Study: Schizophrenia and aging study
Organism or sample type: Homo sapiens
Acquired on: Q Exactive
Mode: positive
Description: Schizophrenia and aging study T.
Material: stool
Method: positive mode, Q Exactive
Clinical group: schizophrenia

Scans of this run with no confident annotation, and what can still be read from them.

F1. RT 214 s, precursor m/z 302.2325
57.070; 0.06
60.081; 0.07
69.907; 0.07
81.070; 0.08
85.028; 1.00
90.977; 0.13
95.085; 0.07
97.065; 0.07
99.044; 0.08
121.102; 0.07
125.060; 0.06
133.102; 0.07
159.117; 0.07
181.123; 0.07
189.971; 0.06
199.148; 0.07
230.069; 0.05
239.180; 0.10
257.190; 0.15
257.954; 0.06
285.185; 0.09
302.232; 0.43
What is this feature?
Tentative composition C16H32NO4+. Likely class: Fatty Acyls. (p = 0.75).
Peak assignments: 302.232: C16H32NO4+ precursor; 199.148: C15H19+; 159.117: C12H15+; 133.102: C10H13+; 125.060: C7H9O2+; 121.102: C9H13+; 99.044: C5H7O2+; 97.065: C6H9O+; 95.085: C7H11+; 85.028: C4H5O2+; 81.070: C6H9+; 60.081: C3H10N+; 57.070: C4H9+

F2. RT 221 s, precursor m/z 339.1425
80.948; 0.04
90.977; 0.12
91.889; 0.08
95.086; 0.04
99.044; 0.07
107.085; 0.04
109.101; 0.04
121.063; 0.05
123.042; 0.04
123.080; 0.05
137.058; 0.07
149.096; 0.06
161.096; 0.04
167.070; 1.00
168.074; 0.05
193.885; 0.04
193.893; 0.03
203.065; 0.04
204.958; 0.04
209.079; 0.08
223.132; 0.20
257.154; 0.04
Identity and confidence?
Fragments with one fitting formula: 149.096 C10H13O+, 99.044 C5H7O2+.

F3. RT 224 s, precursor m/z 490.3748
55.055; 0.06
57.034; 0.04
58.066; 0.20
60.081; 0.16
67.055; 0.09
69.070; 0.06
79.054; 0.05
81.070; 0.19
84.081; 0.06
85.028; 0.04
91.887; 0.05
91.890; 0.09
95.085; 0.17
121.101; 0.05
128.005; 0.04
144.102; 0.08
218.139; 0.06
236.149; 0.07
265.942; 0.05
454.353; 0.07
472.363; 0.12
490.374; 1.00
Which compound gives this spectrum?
Tentative composition C26H52NO7+. (p = 0.57).
Peak assignments: 490.374: C26H52NO7+ precursor; 472.363: C26H50NO6+; 454.353: C26H48NO5+; 236.149: C10H22NO5+; 218.139: C10H20NO4+; 144.102: C7H14NO2+; 121.101: C9H13+; 95.085: C7H11+; 85.028: C4H5O2+; 84.081: C5H10N+; 81.070: C6H9+; 79.054: C6H7+; 69.070: C5H9+; 67.055: C5H7+; 60.081: C3H10N+; 58.066: C3H8N+; 57.034: C3H5O+; 55.055: C4H7+

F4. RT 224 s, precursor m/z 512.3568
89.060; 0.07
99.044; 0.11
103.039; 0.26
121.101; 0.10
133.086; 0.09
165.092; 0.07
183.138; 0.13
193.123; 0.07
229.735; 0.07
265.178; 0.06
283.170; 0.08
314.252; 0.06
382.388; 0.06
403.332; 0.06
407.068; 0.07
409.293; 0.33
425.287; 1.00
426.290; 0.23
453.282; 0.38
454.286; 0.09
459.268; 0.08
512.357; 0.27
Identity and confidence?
Fragments with one fitting formula: 165.092 C10H13O2+, 133.086 C6H13O3+, 121.101 C9H13+, 103.039 C4H7O3+, 99.044 C5H7O2+, 89.060 C4H9O2+.

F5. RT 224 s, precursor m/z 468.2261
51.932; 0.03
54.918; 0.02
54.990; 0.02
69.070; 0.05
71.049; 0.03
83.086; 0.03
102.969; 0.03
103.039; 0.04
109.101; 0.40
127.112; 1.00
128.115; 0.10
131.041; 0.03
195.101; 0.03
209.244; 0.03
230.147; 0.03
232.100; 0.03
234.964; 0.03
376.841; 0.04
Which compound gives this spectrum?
Fragments with one fitting formula: 127.112 C8H15O+, 109.101 C8H13+.

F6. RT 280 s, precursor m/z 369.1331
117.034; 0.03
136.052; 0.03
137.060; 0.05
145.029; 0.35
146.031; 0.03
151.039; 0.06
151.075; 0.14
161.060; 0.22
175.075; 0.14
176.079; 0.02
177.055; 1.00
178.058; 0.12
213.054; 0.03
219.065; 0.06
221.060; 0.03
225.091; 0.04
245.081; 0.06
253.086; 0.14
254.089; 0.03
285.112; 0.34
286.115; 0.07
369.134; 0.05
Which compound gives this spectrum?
Likely curcumin, COc1cc(C=CC(=O)CC(=O)C=Cc2ccc(O)c(OC)c2)ccc1O (C21H20O6, [M+H]+). (p = 0.73).
Ranked candidates for C21H20O6 [M+H]+: 0.73 curcumin, COc1cc(C=CC(=O)CC(=O)C=Cc2ccc(O)c(OC)c2)ccc1O; 0.27 other
Peak assignments: 369.134: C21H21O6+ precursor; 285.112: C17H17O4+; 253.086: C16H13O3+; 245.081: C14H13O4+ from *C=CC(=O)CC(=O)C=Cc1ccc(O)c(OC)c1; 225.091: C15H13O2+; 219.065: C12H11O4+ from *C(=O)CC(=O)C=Cc1ccc(O)c(OC)c1; 177.055: C10H9O3+ feruloyl acylium; 175.075: C11H11O2+; 161.060: C10H9O2+; 151.075: C9H11O2+ from *C=Cc1ccc(O)c(OC)c1; 151.039: C8H7O3+; 145.029: C9H5O2+; 137.060: C8H9O2+

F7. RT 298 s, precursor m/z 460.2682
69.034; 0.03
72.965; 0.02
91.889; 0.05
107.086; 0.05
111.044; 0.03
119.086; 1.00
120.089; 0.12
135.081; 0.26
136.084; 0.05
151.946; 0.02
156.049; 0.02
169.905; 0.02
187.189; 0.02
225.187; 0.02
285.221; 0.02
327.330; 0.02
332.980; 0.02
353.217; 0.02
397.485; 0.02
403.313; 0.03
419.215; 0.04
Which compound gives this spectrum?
Fragments with one fitting formula: 135.081 C9H11O+, 119.086 C9H11+.

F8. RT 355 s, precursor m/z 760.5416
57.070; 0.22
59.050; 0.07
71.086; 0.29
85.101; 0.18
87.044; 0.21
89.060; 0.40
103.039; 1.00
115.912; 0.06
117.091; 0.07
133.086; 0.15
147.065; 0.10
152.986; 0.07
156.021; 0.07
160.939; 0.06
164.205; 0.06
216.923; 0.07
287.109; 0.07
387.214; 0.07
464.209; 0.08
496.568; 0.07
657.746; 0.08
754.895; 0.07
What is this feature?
Tentatively CCCCCCCCCCCCCOCCOCCOCCOCCOCCOCCOCCOCCOCCOCCOCCOCC(=O)O or a related isomer (C37H74O14, [M+NH4]+). Likely class: Carboxylic acids and derivatives. (p = 0.54).
Ranked candidates for C37H74O14 [M+NH4]+: 0.54 CCCCCCCCCCCCCOCCOCCOCCOCCOCCOCCOCCOCCOCCOCCOCCOCC(=O)O; 0.46 other
Peak assignments: 147.065: C6H11O4+; 133.086: C6H13O3+; 117.091: C6H13O2+; 103.039: C4H7O3+; 89.060: C4H9O2+; 87.044: C4H7O2+; 85.101: C6H13+; 71.086: C5H11+; 59.050: C3H7O+; 57.070: C4H9+
